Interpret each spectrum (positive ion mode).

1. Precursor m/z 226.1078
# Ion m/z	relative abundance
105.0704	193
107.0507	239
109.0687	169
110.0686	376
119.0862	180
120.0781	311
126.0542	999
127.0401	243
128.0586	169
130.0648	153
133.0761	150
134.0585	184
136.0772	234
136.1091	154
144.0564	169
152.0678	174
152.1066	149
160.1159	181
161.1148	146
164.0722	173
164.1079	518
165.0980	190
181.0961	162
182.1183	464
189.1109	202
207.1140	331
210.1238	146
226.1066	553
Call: Best ion formula, uncertain: C11H16NO4+. (p = 0.77). RT = 0.7 min.
Peak assignments: 105.0704 = C8H9+; 119.0862 = C9H11+; 126.0542 = C6H8NO2+; 127.0401 = C6H7O3+; 130.0648 = C9H8N+; 134.0585 = C8H8NO+; 152.1066 = C9H14NO+; 164.1079 = C10H14NO+; 182.1183 = C10H16NO2+; 226.1066 = C11H16NO4+ (precursor)

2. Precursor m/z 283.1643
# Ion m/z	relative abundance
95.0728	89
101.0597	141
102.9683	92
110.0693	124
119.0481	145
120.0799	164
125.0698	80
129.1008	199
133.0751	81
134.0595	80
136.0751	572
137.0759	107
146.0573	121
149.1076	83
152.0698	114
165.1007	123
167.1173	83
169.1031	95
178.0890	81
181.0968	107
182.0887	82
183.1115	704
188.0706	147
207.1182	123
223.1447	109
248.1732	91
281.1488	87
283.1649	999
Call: Best ion formula, uncertain: C14H23N2O4+. (p = 0.56). RT = 0.7 min.
Peak assignments: 101.0597 = C5H9O2+; 119.0481 = C8H7O+; 120.0799 = C8H10N+; 125.0698 = C6H9N2O+; 129.1008 = C6H13N2O+; 133.0751 = C8H9N2+; 134.0595 = C8H8NO+; 136.0751 = C8H10NO+; 149.1076 = C9H13N2+; 152.0698 = C8H10NO2+; 165.1007 = C9H13N2O+; 167.1173 = C9H15N2O+; 181.0968 = C9H13N2O2+; 183.1115 = C9H15N2O2+; 188.0706 = C11H10NO2+; 223.1447 = C12H19N2O2+; 283.1649 = C14H23N2O4+ (precursor)

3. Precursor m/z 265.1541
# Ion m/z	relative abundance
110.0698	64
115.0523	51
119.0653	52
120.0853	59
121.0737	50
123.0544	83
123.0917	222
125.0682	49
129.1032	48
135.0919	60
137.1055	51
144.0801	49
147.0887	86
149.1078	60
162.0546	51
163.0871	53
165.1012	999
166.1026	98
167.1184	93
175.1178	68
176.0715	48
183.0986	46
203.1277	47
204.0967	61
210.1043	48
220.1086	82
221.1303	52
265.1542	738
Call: Ion C14H21N2O3+, likely [M+H]+ of C14H20N2O3; structure open. This scan alone may not settle the call. (p = 0.73). RT = 0.7 min.
Peak assignments: 123.0544 = C6H7N2O+; 123.0917 = C7H11N2+; 129.1032 = C6H13N2O+; 135.0919 = C8H11N2+; 144.0801 = C10H10N+; 149.1078 = C9H13N2+; 162.0546 = C9H8NO2+; 163.0871 = C9H11N2O+; 165.1012 = C9H13N2O+; 167.1184 = C9H15N2O+; 176.0715 = C10H10NO2+; 265.1542 = C14H21N2O3+ (precursor)

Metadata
The study covers: Homo sapiens, Rattus norvegicus
Instrument: maXis
Preparation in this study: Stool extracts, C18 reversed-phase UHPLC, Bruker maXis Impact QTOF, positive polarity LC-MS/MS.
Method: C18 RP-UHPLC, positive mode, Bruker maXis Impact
Material: stool
Study: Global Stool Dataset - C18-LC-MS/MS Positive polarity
